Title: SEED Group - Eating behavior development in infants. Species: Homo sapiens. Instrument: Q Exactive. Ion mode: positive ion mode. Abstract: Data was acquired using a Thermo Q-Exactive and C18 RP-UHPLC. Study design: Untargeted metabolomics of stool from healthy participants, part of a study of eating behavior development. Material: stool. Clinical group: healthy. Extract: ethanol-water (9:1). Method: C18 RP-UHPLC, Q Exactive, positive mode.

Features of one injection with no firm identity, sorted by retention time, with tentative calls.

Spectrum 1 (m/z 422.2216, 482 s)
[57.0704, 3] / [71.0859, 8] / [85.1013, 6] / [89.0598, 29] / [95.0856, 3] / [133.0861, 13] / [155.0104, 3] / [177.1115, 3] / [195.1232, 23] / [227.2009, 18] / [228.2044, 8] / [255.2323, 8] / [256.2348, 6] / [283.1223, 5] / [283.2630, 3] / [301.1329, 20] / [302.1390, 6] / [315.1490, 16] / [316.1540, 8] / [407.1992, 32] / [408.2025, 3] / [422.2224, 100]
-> Small ions: 95.0856 C7H11+, 89.0598 C4H9O2+, 85.1013 C6H13+, 71.0859 C5H11+, 57.0704 C4H9+. Possible markers: 89.0598 (polyethylene glycol unit).

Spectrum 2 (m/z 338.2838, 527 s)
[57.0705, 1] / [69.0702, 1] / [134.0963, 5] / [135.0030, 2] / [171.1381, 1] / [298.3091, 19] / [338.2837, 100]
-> Small ions: 134.0963 C9H12N+, 69.0702 C5H9+, 57.0705 C4H9+.

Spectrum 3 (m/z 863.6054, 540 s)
[59.0497, 17] "C3H7O+" / [67.0394, 3] / [71.0859, 3] "C5H11+" / [81.0699, 5] "C6H9+" / [87.0440, 3] "C4H7O2+" / [89.0600, 13] "C4H9O2+" / [95.0855, 3] "C7H11+" / [105.0696, 3] "C8H9+" / [107.0854, 4] "C8H11+" / [109.1013, 6] "C8H13+" / [131.9325, 2] / [133.0855, 3] / [140.0766, 3] / [149.1308, 3] / [164.9799, 3] / [168.8954, 3] / [222.9022, 3] / [241.9601, 3] / [272.1437, 3] / [551.3057, 6] "C24H48NaO12+" / [648.0680, 3] / [863.6075, 100] "precursor"
-> Ion C44H88NaO14+, likely [M+Na]+ of C44H88O14; structure open. This ion alone may not settle the call. Confidence 0.77.
